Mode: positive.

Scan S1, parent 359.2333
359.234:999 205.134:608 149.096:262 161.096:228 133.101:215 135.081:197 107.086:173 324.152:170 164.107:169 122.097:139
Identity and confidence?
C21H31N2O3+; most likely C21H30N2O3 as [M+H]+. No structure assigned. It comes off at 310 s.
Fragment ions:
  359.234 = precursor
  205.134 = C12H17N2O+
  164.107 = C10H14NO+
  161.096 = C11H13O+
  149.096 = C10H13O+
  135.081 = C9H11O+
  133.101 = C10H13+
  122.097 = C8H12N+
  107.086 = C8H11+

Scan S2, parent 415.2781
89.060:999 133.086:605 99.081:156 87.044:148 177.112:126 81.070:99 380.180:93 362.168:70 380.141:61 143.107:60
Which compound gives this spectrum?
Small ions: 143.107 C8H15O2+, 133.086 C6H13O3+, 99.081 C6H11O+, 89.060 C4H9O2+, 87.044 C4H7O2+, 81.070 C6H9+. Commonly read as 133.086 (polyethylene glycol unit), 89.060 (polyethylene glycol unit), though other structures fit. Formula: undetermined. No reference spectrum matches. It comes off at 344 s.

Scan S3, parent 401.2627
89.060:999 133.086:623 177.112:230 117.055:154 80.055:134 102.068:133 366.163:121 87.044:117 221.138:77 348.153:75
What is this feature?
Small ions: 133.086 C6H13O3+, 117.055 C5H9O3+, 89.060 C4H9O2+, 87.044 C4H7O2+. Commonly read as 133.086 (polyethylene glycol unit), 89.060 (polyethylene glycol unit), though other structures fit. Formula: undetermined. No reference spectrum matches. It comes off at 293 s.

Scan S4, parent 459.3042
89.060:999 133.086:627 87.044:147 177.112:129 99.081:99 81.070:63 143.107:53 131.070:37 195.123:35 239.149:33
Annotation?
Small ions: 143.107 C8H15O2+, 133.086 C6H13O3+, 99.081 C6H11O+, 89.060 C4H9O2+, 87.044 C4H7O2+, 81.070 C6H9+. Commonly read as 133.086 (polyethylene glycol unit), 89.060 (polyethylene glycol unit), though other structures fit. Formula: undetermined. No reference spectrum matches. It comes off at 355 s.

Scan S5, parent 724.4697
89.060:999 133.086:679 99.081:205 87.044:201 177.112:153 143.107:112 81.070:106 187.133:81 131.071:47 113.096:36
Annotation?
C32H70NO16+; most likely C32H66O16 as [M+NH4]+. No structure assigned. Class: Organooxygen compounds. It comes off at 333 s.
Fragment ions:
  187.133 = C10H19O3+
  177.112 = C8H17O4+
  143.107 = C8H15O2+
  133.086 = C6H13O3+
  131.071 = C6H11O3+
  99.081 = C6H11O+
  89.060 = C4H9O2+
  87.044 = C4H7O2+
  81.070 = C6H9+

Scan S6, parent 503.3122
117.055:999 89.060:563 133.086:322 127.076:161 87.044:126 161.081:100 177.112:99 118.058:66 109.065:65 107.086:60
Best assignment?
Small ions: 161.081 C7H13O4+, 133.086 C6H13O3+, 127.076 C7H11O2+, 117.055 C5H9O3+, 109.065 C7H9O+, 107.086 C8H11+, 89.060 C4H9O2+, 87.044 C4H7O2+. Commonly read as 133.086 (polyethylene glycol unit), 89.060 (polyethylene glycol unit), though other structures fit. Formula: undetermined. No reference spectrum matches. It comes off at 353 s.

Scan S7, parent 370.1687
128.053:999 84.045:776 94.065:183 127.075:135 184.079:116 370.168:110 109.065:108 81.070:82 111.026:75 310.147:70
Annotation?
C18H28NO5S+; most likely C18H27NO5S as [M+H]+. No structure assigned. It comes off at 351 s.
Fragment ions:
  370.168 = precursor
  310.147 = C16H24NO3S+ (C2H4O2 lost)
  184.079 = C9H14NOS+
  128.053 = C6H10NS+
  127.075 = C7H11O2+
  111.026 = C6H7S+
  109.065 = C7H9O+
  94.065 = C6H8N+
  84.045 = C4H6NO+
  81.070 = C6H9+

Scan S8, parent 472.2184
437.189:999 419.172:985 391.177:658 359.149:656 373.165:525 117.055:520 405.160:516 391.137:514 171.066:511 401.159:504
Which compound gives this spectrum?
C22H34NO10+; most likely C22H30O10 as [M+NH4]+. No structure assigned. It comes off at 323 s.
Fragment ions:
  401.159 = C22H25O7+ (H9NO3 lost)
  373.165 = C21H25O6+ (CH9NO4 lost)
  359.149 = C20H23O6+
  171.066 = C8H11O4+
  117.055 = C5H9O3+

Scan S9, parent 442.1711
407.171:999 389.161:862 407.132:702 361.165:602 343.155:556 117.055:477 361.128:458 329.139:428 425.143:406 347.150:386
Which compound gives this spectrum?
C20H28NO10+; most likely C20H24O10 as [M+NH4]+. No structure assigned. It comes off at 310 s.
Fragment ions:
  361.128 = C19H21O7+ (CH7NO3 lost)
  347.150 = C19H23O6+ (CH5NO4 lost)
  329.139 = C19H21O5+
  117.055 = C5H9O3+

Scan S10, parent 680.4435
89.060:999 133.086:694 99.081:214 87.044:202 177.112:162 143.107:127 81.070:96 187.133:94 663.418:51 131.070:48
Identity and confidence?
[M+NH4]+ of C30H62O15; a weak lead is OCCOCCOCCOCCOCCOCCOCCCCOCCOCCOCCOCCOCCOCCOCCO or something close to it. Class: Organooxygen compounds. It comes off at 327 s.
Fragment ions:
  663.418 = C30H63O15+ (NH3 lost)
  187.133 = C10H19O3+
  177.112 = C8H17O4+
  143.107 = C8H15O2+
  133.086 = C6H13O3+
  131.070 = C6H11O3+
  99.081 = C6H11O+
  89.060 = C4H9O2+
  87.044 = C4H7O2+
  81.070 = C6H9+
Structure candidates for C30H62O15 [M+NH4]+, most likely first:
  0.30 CCOCCOCCOCCOCCOCCOCCOCCOCCOCCOCCOCCOCCOCCOCCO
  0.17 OCCOCCOCCOCCOCCOCCOCCCCOCCOCCOCCOCCOCCOCCOCCO
  0.53 other

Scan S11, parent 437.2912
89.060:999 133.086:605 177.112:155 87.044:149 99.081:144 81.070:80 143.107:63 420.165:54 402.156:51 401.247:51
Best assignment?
Small ions: 143.107 C8H15O2+, 133.086 C6H13O3+, 99.081 C6H11O+, 89.060 C4H9O2+, 87.044 C4H7O2+, 81.070 C6H9+. Commonly read as 133.086 (polyethylene glycol unit), 89.060 (polyethylene glycol unit), though other structures fit. Tentative formulas, best first: C25H41O6+ 0.25. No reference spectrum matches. It comes off at 349 s.

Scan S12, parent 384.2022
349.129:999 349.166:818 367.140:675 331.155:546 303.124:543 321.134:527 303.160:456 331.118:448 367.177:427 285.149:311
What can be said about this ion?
C19H30NO7+; most likely C19H26O7 as [M+NH4]+. No structure assigned. It comes off at 309 s.
Fragment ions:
  331.155 = C19H23O5+ (2 H2O + NH3 lost)
  321.134 = C17H21O6+ (C2H9NO lost)
  303.160 = C18H23O4+ (CH7NO3 lost)
  303.124 = C17H19O5+ (C2H11NO2 lost)
  285.149 = C18H21O3+ (CH9NO4 lost)

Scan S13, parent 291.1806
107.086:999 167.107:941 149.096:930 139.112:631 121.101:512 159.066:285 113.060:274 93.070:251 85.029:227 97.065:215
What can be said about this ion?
C14H27O6+; most likely C14H26O6 as [M+H]+. No structure assigned. It comes off at 333 s.
Fragment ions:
  159.066 = C7H11O4+
  149.096 = C10H13O+
  139.112 = C9H15O+
  121.101 = C9H13+
  113.060 = C6H9O2+
  107.086 = C8H11+
  97.065 = C6H9O+
  93.070 = C7H9+
  85.029 = C4H5O2+

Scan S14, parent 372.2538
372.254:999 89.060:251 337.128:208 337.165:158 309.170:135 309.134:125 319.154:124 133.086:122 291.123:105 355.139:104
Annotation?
Small ions: 133.086 C6H13O3+, 89.060 C4H9O2+. Commonly read as 133.086 (polyethylene glycol unit), 89.060 (polyethylene glycol unit), though other structures fit. Formula: undetermined. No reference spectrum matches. It comes off at 332 s.

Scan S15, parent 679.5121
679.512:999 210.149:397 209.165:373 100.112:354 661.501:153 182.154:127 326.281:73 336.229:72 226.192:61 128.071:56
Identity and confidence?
[M+H]+ of C36H66N6O6; a weak lead is O=C1CCCCC(=O)NCCCCCCNC(=O)CCCCC(=O)NCCCCCCNC(=O)CCCCC(=O)NCCCCCCN1 or something close to it. Class: Lactams. It comes off at 316 s.
Fragment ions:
  679.512 = precursor
  661.501 = C36H65N6O5+ (H2O lost)
  336.229 = C18H30N3O3+
  326.281 = C18H36N3O2+
  226.192 = C12H24N3O+
  210.149 = C12H20NO2+
  209.165 = C12H21N2O+
  182.154 = C11H20NO+
  128.071 = C6H10NO2+
  100.112 = C6H14N+
Structure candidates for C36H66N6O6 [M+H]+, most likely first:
  0.35 O=C1CCCCC(=O)NCCCCCCNC(=O)CCCCC(=O)NCCCCCCNC(=O)CCCCC(=O)NCCCCCCN1
  0.65 other

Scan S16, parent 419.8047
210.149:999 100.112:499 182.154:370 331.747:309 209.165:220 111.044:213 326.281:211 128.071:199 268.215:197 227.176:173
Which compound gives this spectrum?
Small ions: 128.071 C6H10NO2+, 111.044 C6H7O2+, 100.112 C6H14N+. Formula: undetermined. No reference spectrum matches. It comes off at 346 s.

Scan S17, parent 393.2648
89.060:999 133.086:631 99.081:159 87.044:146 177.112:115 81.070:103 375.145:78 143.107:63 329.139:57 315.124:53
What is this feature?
Ion formula probably C23H37O5+. It comes off at 339 s.
Fragment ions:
  143.107 = C8H15O2+
  99.081 = C6H11O+
  87.044 = C4H7O2+
  81.070 = C6H9+

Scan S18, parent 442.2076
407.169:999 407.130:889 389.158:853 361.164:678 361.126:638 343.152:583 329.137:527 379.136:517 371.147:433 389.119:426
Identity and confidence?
Ion formula C21H32NO9+; adduct and structure open. A better scan would help confirm this. It comes off at 307 s.

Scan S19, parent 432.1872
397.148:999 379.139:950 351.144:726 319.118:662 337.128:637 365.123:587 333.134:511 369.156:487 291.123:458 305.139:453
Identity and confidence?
C19H30NO10+; most likely C19H26O10 as [M+NH4]+. No structure assigned. It comes off at 301 s.
Fragment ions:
  379.139 = C19H23O8+ (2 H2O + NH3 lost)
  369.156 = C18H25O8+ (CH5NO2 lost)
  365.123 = C18H21O8+ (CH9NO2 lost)
  351.144 = C18H23O7+ (CH7NO3 lost)
  337.128 = C17H21O7+ (C2H9NO3 lost)
  333.134 = C18H21O6+ (CH9NO4 lost)
  319.118 = C17H19O6+
  305.139 = C17H21O5+
  291.123 = C16H19O5+

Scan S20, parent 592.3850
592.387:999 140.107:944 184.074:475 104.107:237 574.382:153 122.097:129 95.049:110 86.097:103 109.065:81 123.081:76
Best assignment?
Tentative formulas, best first: C33H54NO8+ 0.75. If C33H54NO8+: fragments: 140.107 C8H14NO+, 123.081 C8H11O+, 122.097 C8H12N+, 109.065 C7H9O+, 104.107 C5H14NO+, 95.049 C6H7O+, 86.097 C5H12N+. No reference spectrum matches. It comes off at 343 s.

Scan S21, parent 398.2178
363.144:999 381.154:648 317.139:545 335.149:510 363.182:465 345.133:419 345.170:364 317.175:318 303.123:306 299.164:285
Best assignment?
C20H32NO7+; most likely C20H28O7 as [M+NH4]+. No structure assigned. It comes off at 338 s.
Fragment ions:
  345.170 = C20H25O5+ (2 H2O + NH3 lost)
  335.149 = C18H23O6+ (C2H9NO lost)
  317.175 = C19H25O4+ (CH7NO3 lost)
  317.139 = C18H21O5+ (C2H11NO2 lost)
  303.123 = C17H19O5+ (C3H13NO2 lost)
  299.164 = C19H23O3+ (CH9NO4 lost)

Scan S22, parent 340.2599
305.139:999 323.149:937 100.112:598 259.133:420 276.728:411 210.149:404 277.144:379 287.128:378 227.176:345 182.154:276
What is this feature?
Small ions: 100.112 C6H14N+. Formula: undetermined. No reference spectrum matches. It comes off at 317 s.

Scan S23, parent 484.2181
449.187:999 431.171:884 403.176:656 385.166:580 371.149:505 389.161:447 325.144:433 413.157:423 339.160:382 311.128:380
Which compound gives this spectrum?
C23H34NO10+; most likely C23H30O10 as [M+NH4]+. No structure assigned. It comes off at 319 s.
Fragment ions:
  431.171 = C23H27O8+ (2 H2O + NH3 lost)
  403.176 = C22H27O7+ (CH7NO3 lost)
  389.161 = C21H25O7+ (C2H9NO3 lost)
  385.166 = C22H25O6+ (CH9NO4 lost)
  371.149 = C21H23O6+
  339.160 = C21H23O4+
  325.144 = C20H21O4+

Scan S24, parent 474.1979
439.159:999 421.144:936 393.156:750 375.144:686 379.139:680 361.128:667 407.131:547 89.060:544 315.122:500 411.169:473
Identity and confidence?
C21H32NO11+; most likely C21H28O11 as [M+NH4]+. No structure assigned. It comes off at 302 s.
Fragment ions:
  393.156 = C20H25O8+ (CH7NO3 lost)
  379.139 = C19H23O8+ (C2H9NO3 lost)
  375.144 = C20H23O7+ (CH9NO4 lost)
  361.128 = C19H21O7+
  315.122 = C18H19O5+
  89.060 = C4H9O2+

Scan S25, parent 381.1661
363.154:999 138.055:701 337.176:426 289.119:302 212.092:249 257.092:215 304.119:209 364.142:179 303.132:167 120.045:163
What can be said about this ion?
C18H25N2O7+; most likely C18H24N2O7 as [M+H]+. No structure assigned. It comes off at 294 s.
Fragment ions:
  337.176 = C17H25N2O5+ (CO2 lost)
  304.119 = C16H18NO5+ (C2H7NO2 lost)
  303.132 = C13H21NO7+•
  289.119 = C15H17N2O4+ (C3H8O3 lost)
  212.092 = C10H14NO4+
  138.055 = C7H8NO2+
  120.045 = C7H6NO+

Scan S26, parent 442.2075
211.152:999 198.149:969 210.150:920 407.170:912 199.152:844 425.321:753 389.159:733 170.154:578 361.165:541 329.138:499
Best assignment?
Ion formula C21H32NO9+; adduct and structure open. It comes off at 339 s.
Fragment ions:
  407.170 = C21H27O8+ (H2O + NH3 lost)
  389.159 = C21H25O7+ (2 H2O + NH3 lost)
  361.165 = C20H25O6+ (CH7NO3 lost)
  329.138 = C19H21O5+
  210.150 = C12H20NO2+
  198.149 = C11H20NO2+
  170.154 = C10H20NO+

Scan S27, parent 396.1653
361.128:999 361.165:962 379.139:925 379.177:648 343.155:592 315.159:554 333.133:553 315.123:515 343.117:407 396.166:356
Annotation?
C19H26NO8+; most likely C19H22O8 as [M+NH4]+. No structure assigned. It comes off at 303 s.
Fragment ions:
  396.166 = precursor
  379.139 = C19H23O8+ (NH3 lost)
  361.128 = C19H21O7+ (H2O + NH3 lost)
  343.117 = C19H19O6+ (2 H2O + NH3 lost)
  333.133 = C18H21O6+ (CH5NO2 lost)
  315.123 = C18H19O5+ (CH7NO3 lost)

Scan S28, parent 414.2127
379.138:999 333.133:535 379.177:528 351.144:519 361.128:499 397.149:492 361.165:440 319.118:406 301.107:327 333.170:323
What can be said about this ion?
C20H32NO8+; most likely C20H28O8 as [M+NH4]+. No structure assigned. It comes off at 307 s.
Fragment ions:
  361.165 = C20H25O6+ (2 H2O + NH3 lost)
  351.144 = C18H23O7+ (C2H9NO lost)
  333.170 = C19H25O5+ (CH7NO3 lost)
  333.133 = C18H21O6+ (C2H11NO2 lost)
  319.118 = C17H19O6+ (C3H13NO2 lost)
  301.107 = C17H17O5+

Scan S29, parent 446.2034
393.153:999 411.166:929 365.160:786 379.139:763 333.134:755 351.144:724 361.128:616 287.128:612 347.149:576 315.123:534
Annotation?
C20H32NO10+; most likely C20H28O10 as [M+NH4]+. No structure assigned. It comes off at 338 s.
Fragment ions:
  411.166 = C20H27O9+ (H2O + NH3 lost)
  379.139 = C19H23O8+ (CH9NO2 lost)
  365.160 = C19H25O7+ (CH7NO3 lost)
  361.128 = C19H21O7+ (CH11NO3 lost)
  351.144 = C18H23O7+ (C2H9NO3 lost)
  347.149 = C19H23O6+ (CH9NO4 lost)
  333.134 = C18H21O6+
  315.123 = C18H19O5+
  287.128 = C17H19O4+

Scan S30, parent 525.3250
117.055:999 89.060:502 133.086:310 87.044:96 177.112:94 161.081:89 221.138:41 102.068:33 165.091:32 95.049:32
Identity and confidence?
Tentative formulas, best first: C29H49O6S+ 0.79. If C29H49O6S+: fragment formulas: 161.081 C7H13O4+, 117.055 C5H9O3+, 87.044 C4H7O2+. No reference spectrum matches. It comes off at 356 s.

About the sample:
Source given for the study: Ocean Environmental Samples
Instrument: Q Exactive
Study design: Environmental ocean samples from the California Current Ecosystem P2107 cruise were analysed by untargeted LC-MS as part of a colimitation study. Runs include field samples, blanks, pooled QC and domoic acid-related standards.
Method: Q Exactive
Title: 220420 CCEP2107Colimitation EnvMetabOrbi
Tags: Ocean
